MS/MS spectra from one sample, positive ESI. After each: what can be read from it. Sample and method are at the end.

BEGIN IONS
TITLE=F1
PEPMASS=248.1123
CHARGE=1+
55.0548 50 C4H7+
56.9653 87
70.0655 74 C4H8N+
72.0811 999 C4H10N+
84.0446 218 C4H6NO+
84.0809 125 C5H10N+
85.0650 297 C5H9O+
86.0966 84 C5H12N+
88.1122 77
100.0394 60
104.0530 48 C4H10NS+
116.0707 48
118.0863 416
130.0499 112
148.0970 43
150.0583 123
161.0961 52 C11H13O+
166.0864 48
184.0428 130
184.0970 413
185.0998 47
202.1075 84
223.9868 64
230.0488 109
230.1025 305
231.1044 38
241.9976 50
248.1130 43 C14H18NOS+ (precursor)
END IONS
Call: Ion formula probably C14H18NOS+. Estimated probability 0.61. Observed at 0.5 min.

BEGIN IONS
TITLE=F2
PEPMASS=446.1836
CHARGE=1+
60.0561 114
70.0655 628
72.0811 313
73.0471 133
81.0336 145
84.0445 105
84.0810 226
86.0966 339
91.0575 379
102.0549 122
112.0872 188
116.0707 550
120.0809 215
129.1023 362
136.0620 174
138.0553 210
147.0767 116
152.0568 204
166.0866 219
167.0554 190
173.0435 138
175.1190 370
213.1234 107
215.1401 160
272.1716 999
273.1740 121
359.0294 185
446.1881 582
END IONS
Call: Small ions: 120.0809 C8H10N+, 116.0707 C5H10NO2+, 102.0549 C4H8NO2+, 86.0966 C5H12N+, 84.0810 C5H10N+, 84.0445 C4H6NO+, 72.0811 C4H10N+, 70.0655 C4H8N+. Observed at 0.6 min.

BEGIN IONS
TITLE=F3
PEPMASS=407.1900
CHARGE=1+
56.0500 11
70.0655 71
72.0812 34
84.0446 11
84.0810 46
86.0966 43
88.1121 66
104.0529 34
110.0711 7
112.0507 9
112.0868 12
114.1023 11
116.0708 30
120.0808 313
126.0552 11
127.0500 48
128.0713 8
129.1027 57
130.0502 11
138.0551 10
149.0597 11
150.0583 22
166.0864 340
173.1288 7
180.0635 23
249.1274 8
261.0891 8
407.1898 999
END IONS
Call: Small ions: 129.1027 C6H13N2O+, 127.0500 C5H7N2O2+, 120.0808 C8H10N+, 116.0708 C5H10NO2+, 88.1121 C5H14N+, 86.0966 C5H12N+, 84.0810 C5H10N+, 72.0812 C4H10N+, 70.0655 C4H8N+. Observed at 0.6 min.

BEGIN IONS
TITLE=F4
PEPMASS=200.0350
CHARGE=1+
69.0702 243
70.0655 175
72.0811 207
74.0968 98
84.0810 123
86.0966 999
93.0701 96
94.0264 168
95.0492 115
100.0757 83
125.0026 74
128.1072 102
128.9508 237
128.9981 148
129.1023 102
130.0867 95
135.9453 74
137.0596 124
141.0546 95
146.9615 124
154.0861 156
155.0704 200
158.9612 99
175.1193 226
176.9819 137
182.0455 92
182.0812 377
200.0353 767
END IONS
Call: Likely iron adduct ion: FeC5H12N4O+. This scan alone may not settle the call. Estimated probability 0.94. Observed at 0.6 min.

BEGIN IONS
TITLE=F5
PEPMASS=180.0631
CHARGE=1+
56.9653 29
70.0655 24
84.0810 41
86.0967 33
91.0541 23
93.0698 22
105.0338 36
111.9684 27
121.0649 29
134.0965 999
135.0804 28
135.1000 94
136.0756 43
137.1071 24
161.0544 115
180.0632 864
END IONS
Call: Composition C7H11NNaO3+; not identified further. This ion alone may not settle the call. Much of the strong signal is not assigned to this ion. Observed at 0.6 min.

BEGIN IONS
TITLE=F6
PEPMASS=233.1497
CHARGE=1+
56.0500 87 C3H6N+
58.0656 36
70.0655 21
72.0811 22
74.0603 999 C3H8NO+
75.0636 35
84.0445 34
84.0810 32
86.0966 263 C5H12N+
101.0711 55 C4H9N2O+
132.1020 346 C6H14NO2+
133.1058 21
169.1336 30
187.1442 264 C9H19N2O2+
188.1478 31
215.1393 61 C10H19N2O3+
216.1231 23
233.1497 172 C10H21N2O4+ (precursor)
END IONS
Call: C10H21N2O4+; most likely C10H20N2O4 as [M+H]+. No structure assigned. Class: Carboxylic acids and derivatives. Estimated probability 0.98. Observed at 0.6 min.
Structure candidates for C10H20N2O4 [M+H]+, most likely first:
- Threonylleucine, CC(C)CC(NC(=O)C(N)C(C)O)C(=O)O: 0.30
- Thr-Ile, CCC(C)C(NC(=O)C(N)C(C)O)C(=O)O: 0.10
- none of these: 0.60

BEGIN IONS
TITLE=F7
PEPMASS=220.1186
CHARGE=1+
60.0449 567 C2H6NO+
69.0703 42 C5H9+
72.0447 84 C3H6NO+
85.0649 75 C5H9O+
86.0966 368 C5H12N+
87.0554 36
90.0550 999 C3H8NO2+
91.0583 33
95.0492 34
98.0237 75 C4H4NO2+
103.0754 75 C5H11O2+ from *C(O)C(C)(C)CO
116.0343 155 C4H6NO3+ from *C(=O)NCCC(=O)O
124.0757 104 C7H10NO+
132.1019 460 C6H14NO2+
133.1056 38
142.0864 59 C7H12NO2+
146.0812 145 C6H12NO3+ from *NC(=O)C(O)C(C)(C)CO
158.0602 43
173.1286 287
174.1321 34
175.0867 150
184.0969 232 C9H14NO3+
201.1235 47
202.1075 309 C9H16NO4+
202.1437 491
203.1108 36
203.1472 63
220.1184 367 C9H18NO5+ (precursor)
END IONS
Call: [M+H]+ of C9H17NO5, probably pantothenic acid, CC(C)(CO)C(O)C(=O)NCCC(=O)O. Estimated probability 0.76. Observed at 0.6 min.
Structure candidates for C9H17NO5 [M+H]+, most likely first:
- pantothenic acid, CC(C)(CO)C(O)C(=O)NCCC(=O)O: 0.76
- CC(C)(CO)C(O)C(=O)OCCC(N)=O: 0.06
- 3-[(2,4-dihydroxy-4-methylpentanoyl)amino]propanoic acid, CC(C)(O)CC(O)C(=O)NCCC(=O)O: 0.05
- none of these: 0.13

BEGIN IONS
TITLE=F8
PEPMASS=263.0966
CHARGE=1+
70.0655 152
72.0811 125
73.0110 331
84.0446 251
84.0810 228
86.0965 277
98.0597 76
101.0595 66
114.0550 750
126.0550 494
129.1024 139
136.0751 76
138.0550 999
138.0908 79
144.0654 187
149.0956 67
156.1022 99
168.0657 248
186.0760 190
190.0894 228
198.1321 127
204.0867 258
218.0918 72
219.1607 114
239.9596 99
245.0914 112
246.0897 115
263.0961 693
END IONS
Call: Ion formula probably C12H15N4OS+. This scan alone may not settle the call. Observed at 0.6 min.

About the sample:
Source: Rattus norvegicus
Instrument: Q Exactive
Preparation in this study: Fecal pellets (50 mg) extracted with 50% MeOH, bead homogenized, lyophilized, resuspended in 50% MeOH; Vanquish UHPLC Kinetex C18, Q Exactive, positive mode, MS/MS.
Sample: material: feces
Data set: ONR RatStudy
